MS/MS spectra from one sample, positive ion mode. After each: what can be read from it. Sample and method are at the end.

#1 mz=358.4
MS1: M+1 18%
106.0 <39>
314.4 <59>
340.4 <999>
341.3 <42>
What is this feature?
Best ion formula, uncertain: C22H48NO2+. The call may need more than this one scan. Retention 79.4 min. Energy setting: 35.

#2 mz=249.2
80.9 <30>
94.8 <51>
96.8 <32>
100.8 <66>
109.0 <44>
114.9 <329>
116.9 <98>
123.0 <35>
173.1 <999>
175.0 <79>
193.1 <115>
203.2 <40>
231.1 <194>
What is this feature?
Best ion formula, uncertain: C13H29O4+. The call may need more than this one scan. Retention 91.2 min. Energy setting: 35.

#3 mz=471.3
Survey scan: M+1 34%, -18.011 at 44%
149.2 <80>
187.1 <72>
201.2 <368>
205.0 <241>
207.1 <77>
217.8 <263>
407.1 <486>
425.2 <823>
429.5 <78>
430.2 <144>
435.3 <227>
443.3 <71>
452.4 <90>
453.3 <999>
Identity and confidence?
Best ion formula, uncertain: C30H47O4+. The call may need more than this one scan. Retention 80.0 min. Energy setting: 35.

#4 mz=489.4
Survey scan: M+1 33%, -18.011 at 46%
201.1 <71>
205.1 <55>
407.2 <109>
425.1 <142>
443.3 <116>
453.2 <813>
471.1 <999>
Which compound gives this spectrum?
Best ion formula, uncertain: C30H49O5+. The call may need more than this one scan. Retention 79.9 min. Energy setting: 35.

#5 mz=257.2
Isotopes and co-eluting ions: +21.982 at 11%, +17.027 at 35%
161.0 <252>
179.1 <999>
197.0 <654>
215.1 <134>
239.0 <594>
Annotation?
Best ion formula, uncertain: C14H25O4+. The call may need more than this one scan. Retention 79.4 min. Energy setting: 35.

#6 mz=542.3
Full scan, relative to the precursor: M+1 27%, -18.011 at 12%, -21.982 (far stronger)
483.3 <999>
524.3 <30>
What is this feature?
Best ion formula, uncertain: C26H50NNaO7P+. The call may need more than this one scan. Retention 83.3 min. Energy setting: 35.

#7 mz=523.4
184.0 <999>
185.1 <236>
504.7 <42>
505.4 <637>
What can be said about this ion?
Best ion formula, uncertain: C28H52NaO7+. The call may need more than this one scan. Retention 90.6 min. Energy setting: 35.

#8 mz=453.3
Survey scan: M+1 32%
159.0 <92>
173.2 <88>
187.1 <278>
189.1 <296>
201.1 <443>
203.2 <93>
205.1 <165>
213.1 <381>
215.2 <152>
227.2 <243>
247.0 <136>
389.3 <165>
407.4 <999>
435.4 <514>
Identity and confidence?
Best ion formula, uncertain: C30H45O3+. The call may need more than this one scan. Retention 80.9 min. Energy setting: 35.

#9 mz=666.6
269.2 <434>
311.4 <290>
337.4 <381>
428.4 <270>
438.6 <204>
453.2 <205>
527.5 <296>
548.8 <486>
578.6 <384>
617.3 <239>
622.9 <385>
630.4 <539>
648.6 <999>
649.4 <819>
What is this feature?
Best ion formula, uncertain: C41H80NO5+. The call may need more than this one scan. Retention 93.5 min. Energy setting: 35.

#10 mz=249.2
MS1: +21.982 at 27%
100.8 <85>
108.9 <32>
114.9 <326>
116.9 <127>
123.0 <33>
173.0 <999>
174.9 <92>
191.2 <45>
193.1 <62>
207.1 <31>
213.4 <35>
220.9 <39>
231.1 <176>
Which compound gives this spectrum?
Best ion formula, uncertain: C13H29O4+. The call may need more than this one scan. Retention 92.4 min. Energy setting: 35.

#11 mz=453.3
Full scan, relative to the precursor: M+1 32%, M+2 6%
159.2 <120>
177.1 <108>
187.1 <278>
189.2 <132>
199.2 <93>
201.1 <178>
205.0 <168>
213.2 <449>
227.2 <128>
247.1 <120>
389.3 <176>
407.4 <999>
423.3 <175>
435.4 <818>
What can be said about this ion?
Best ion formula, uncertain: C30H45O3+. The call may need more than this one scan. Retention 81.3 min. Energy setting: 35.

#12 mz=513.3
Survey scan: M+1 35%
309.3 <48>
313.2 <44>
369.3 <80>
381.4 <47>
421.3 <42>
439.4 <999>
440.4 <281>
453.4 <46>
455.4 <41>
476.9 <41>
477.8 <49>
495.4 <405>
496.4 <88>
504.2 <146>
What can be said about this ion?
Best ion formula, uncertain: C24H45N6O6+. The call may need more than this one scan. Retention 85.8 min. Energy setting: 35.

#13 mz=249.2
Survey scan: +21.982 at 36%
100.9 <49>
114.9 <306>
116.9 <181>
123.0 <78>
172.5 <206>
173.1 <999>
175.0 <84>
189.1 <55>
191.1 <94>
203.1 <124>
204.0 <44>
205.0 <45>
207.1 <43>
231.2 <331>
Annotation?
Best ion formula, uncertain: C13H29O4+. The call may need more than this one scan. Retention 93.1 min. Energy setting: 35.

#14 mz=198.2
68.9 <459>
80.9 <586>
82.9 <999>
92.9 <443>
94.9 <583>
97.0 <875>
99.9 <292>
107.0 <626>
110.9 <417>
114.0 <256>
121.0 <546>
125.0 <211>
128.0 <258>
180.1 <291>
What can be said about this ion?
Best ion formula, uncertain: C12H24NO+. The call may need more than this one scan. Retention 86.1 min. Energy setting: 35.

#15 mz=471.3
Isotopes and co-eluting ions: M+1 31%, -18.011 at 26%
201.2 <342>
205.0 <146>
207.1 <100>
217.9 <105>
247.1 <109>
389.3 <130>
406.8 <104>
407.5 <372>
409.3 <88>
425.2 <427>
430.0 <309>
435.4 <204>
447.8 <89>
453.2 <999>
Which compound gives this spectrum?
Best ion formula, uncertain: C30H47O4+. The call may need more than this one scan. Retention 81.3 min. Energy setting: 35.

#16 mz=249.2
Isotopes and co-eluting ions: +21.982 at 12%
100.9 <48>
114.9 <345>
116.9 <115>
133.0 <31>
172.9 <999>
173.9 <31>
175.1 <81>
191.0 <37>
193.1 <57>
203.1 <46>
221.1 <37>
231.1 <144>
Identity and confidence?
Best ion formula, uncertain: C13H29O4+. The call may need more than this one scan. Retention 89.4 min. Energy setting: 35.

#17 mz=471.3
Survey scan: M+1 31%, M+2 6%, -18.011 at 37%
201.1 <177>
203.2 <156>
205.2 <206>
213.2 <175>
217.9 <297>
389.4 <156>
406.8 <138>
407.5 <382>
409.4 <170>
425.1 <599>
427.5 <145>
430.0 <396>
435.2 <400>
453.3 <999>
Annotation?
Best ion formula, uncertain: C30H47O4+. The call may need more than this one scan. Retention 80.3 min. Energy setting: 35.

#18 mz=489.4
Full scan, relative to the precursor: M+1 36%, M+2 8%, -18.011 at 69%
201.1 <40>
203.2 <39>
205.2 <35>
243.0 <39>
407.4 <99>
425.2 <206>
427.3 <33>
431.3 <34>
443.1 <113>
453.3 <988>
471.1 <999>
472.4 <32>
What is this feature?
Best ion formula, uncertain: C30H49O5+. The call may need more than this one scan. Retention 80.3 min. Energy setting: 35.

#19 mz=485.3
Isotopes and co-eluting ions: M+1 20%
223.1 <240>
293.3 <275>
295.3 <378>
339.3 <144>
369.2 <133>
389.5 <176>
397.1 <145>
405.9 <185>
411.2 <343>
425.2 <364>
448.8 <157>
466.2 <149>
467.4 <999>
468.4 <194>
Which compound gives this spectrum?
Best ion formula, uncertain: C22H46O9P+. The call may need more than this one scan. Retention 81.7 min. Energy setting: 35.

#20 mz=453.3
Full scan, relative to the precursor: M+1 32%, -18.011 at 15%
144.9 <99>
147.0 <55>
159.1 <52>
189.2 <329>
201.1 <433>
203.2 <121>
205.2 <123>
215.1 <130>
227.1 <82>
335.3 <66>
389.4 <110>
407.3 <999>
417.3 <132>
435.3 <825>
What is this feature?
Best ion formula, uncertain: C30H45O3+. The call may need more than this one scan. Retention 80.1 min. Energy setting: 35.

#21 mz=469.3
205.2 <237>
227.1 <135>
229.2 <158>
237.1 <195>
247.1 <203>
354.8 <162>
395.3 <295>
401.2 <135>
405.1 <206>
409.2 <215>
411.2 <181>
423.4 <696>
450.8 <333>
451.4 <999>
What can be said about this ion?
Best ion formula, uncertain: C30H45O4+. The call may need more than this one scan. Retention 88.4 min. Energy setting: 35.

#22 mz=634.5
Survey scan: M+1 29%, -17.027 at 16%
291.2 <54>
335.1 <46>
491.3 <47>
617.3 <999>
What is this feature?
Best ion formula, uncertain: C33H64NO10+. The call may need more than this one scan. Retention 95.1 min. Energy setting: 35.

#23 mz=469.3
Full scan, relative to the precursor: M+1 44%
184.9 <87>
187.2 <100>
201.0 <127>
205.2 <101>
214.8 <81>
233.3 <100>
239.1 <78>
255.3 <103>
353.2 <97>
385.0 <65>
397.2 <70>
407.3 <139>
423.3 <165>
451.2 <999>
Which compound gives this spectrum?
Best ion formula, uncertain: C30H45O4+. The call may need more than this one scan. Retention 89.1 min. Energy setting: 35.

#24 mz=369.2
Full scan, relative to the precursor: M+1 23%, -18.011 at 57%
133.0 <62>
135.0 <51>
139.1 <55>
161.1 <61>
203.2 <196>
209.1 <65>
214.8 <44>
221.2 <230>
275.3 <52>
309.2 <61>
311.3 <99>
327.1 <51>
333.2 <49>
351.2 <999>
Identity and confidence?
Best ion formula, uncertain: C24H33O3+. The call may need more than this one scan. Retention 86.2 min. Energy setting: 35.

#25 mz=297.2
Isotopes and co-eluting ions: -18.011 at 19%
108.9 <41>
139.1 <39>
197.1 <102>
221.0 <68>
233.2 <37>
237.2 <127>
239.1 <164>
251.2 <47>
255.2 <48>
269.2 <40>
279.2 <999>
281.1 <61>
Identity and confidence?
Best ion formula, uncertain: C18H33O3+. The call may need more than this one scan. Retention 92.6 min. Energy setting: 35.

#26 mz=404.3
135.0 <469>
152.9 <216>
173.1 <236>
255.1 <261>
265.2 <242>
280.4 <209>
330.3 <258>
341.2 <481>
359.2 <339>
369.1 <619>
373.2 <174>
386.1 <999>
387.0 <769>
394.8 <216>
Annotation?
Best ion formula, uncertain: C24H38NO4+. The call may need more than this one scan. Retention 86.3 min. Energy setting: 35.

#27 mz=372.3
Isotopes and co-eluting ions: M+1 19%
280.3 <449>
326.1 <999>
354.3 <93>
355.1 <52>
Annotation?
Best ion formula, uncertain: C20H38NO5+. The call may need more than this one scan. Retention 85.4 min. Energy setting: 35.

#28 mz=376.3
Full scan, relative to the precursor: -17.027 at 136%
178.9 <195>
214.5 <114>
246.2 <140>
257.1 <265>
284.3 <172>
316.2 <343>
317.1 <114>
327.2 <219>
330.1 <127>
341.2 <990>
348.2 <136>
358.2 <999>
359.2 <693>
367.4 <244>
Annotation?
Best ion formula, uncertain: C20H42NO3S+. The call may need more than this one scan. Retention 79.1 min. Energy setting: 35.

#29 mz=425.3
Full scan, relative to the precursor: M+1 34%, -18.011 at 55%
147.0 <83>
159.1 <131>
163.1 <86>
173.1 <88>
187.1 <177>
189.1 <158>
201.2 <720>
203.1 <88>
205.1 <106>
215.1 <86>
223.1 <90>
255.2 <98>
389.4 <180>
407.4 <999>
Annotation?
Best ion formula, uncertain: C29H45O2+. The call may need more than this one scan. Retention 81.1 min. Energy setting: 35.

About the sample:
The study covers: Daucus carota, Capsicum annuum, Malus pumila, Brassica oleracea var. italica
Mass spectrometer: LTQ-FT (Thermo Fisher Scientific)
Sample: tissue: fruit; organism: Fragaria x ananassa; isolate: KDRI2022_SE62_KP015
Study: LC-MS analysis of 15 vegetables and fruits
